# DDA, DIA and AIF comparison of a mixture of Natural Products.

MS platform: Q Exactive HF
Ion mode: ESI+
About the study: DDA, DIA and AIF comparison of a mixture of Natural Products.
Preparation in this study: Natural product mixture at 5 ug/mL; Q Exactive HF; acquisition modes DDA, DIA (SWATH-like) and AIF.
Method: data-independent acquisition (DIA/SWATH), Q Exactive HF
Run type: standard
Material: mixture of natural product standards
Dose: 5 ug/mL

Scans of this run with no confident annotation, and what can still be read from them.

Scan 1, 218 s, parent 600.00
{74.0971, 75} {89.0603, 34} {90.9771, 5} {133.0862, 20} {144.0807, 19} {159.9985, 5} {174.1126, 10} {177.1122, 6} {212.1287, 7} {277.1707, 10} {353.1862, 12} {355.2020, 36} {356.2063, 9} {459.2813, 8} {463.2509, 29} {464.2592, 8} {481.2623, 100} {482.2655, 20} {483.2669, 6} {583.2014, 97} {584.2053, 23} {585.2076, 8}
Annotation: Small ions: 174.1126 C8H16NO3+, 144.0807 C10H10N+, 133.0862 C6H13O3+, 89.0603 C4H9O2+, 74.0971 C4H12N+. Often a marker: 133.0862 (polyethylene glycol unit), 89.0603 (polyethylene glycol unit); isomers are possible.

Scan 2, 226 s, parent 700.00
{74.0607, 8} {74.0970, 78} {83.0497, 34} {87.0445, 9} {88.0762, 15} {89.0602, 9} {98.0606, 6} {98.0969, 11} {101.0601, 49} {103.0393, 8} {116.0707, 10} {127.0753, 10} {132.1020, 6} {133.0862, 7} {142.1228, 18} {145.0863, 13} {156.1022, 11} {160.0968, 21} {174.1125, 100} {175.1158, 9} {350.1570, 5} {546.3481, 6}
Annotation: Small ions: 174.1125 C8H16NO3+, 160.0968 C7H14NO3+, 156.1022 C8H14NO2+, 145.0863 C7H13O3+, 142.1228 C8H16NO+, 133.0862 C6H13O3+, 132.1020 C6H14NO2+, 127.0753 C7H11O2+, 116.0707 C5H10NO2+, 103.0393 C4H7O3+, 101.0601 C5H9O2+, 98.0969 C6H12N+, 98.0606 C5H8NO+, 89.0602 C4H9O2+, 88.0762 C4H10NO+, 87.0445 C4H7O2+, 83.0497 C5H7O+, 74.0970 C4H12N+, 74.0607 C3H8NO+.

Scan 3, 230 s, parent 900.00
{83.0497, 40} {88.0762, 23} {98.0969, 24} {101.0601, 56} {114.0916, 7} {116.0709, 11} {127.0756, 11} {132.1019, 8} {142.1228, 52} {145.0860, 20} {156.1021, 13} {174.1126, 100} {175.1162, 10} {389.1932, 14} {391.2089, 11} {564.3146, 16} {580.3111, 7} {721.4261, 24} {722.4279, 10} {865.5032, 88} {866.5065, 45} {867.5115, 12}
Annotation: Small ions: 174.1126 C8H16NO3+, 156.1021 C8H14NO2+, 145.0860 C7H13O3+, 142.1228 C8H16NO+, 132.1019 C6H14NO2+, 127.0756 C7H11O2+, 116.0709 C5H10NO2+, 114.0916 C6H12NO+, 101.0601 C5H9O2+, 98.0969 C6H12N+, 88.0762 C4H10NO+, 83.0497 C5H7O+.

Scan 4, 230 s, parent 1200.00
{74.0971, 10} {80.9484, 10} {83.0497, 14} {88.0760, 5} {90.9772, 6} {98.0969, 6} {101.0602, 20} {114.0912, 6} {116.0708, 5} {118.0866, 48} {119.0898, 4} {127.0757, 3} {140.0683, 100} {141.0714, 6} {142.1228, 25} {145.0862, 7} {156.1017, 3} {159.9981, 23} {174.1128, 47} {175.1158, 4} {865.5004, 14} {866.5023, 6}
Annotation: Small ions: 174.1128 C8H16NO3+, 145.0862 C7H13O3+, 142.1228 C8H16NO+, 118.0866 C5H12NO2+, 114.0912 C6H12NO+, 101.0602 C5H9O2+, 98.0969 C6H12N+, 88.0760 C4H10NO+, 83.0497 C5H7O+.

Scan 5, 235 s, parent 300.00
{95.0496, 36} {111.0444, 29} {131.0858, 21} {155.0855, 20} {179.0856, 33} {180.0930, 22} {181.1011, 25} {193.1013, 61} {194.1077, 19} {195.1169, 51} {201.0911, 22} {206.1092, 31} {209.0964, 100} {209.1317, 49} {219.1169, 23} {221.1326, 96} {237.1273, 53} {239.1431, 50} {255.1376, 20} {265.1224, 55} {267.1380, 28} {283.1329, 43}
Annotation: Small ions: 95.0496 C6H7O+.

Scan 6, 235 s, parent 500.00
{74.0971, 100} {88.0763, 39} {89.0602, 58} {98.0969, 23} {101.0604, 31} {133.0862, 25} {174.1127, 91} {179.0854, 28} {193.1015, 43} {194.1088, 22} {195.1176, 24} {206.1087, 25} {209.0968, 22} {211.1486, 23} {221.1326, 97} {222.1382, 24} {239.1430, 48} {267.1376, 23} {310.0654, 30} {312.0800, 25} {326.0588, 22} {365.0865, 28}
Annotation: Small ions: 174.1127 C8H16NO3+, 133.0862 C6H13O3+, 101.0604 C5H9O2+, 98.0969 C6H12N+, 89.0602 C4H9O2+, 88.0763 C4H10NO+, 74.0971 C4H12N+. Often a marker: 133.0862 (polyethylene glycol unit), 89.0602 (polyethylene glycol unit); isomers are possible.

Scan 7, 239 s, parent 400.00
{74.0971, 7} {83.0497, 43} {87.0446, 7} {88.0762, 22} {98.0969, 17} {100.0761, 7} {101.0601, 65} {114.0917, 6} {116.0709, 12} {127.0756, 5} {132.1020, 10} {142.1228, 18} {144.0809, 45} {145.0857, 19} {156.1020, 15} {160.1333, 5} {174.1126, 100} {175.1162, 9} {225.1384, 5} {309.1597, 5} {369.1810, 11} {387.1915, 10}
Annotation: Small ions: 174.1126 C8H16NO3+, 156.1020 C8H14NO2+, 144.0809 C10H10N+, 142.1228 C8H16NO+, 132.1020 C6H14NO2+, 127.0756 C7H11O2+, 116.0709 C5H10NO2+, 114.0917 C6H12NO+, 101.0601 C5H9O2+, 100.0761 C5H10NO+, 98.0969 C6H12N+, 88.0762 C4H10NO+, 87.0446 C4H7O2+, 83.0497 C5H7O+, 74.0971 C4H12N+.

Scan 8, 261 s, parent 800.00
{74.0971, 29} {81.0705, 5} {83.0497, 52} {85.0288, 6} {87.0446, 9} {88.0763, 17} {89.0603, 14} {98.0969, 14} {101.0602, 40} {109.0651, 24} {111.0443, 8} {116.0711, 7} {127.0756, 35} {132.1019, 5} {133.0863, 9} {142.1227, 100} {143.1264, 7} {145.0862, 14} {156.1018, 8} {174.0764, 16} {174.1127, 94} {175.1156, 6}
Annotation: Small ions: 174.1127 C8H16NO3+, 174.0764 C7H12NO4+, 156.1018 C8H14NO2+, 145.0862 C7H13O3+, 142.1227 C8H16NO+, 133.0863 C6H13O3+, 132.1019 C6H14NO2+, 127.0756 C7H11O2+, 116.0711 C5H10NO2+, 111.0443 C6H7O2+, 109.0651 C7H9O+, 101.0602 C5H9O2+, 98.0969 C6H12N+, 89.0603 C4H9O2+, 88.0763 C4H10NO+, 87.0446 C4H7O2+, 85.0288 C4H5O2+, 83.0497 C5H7O+, 74.0971 C4H12N+.
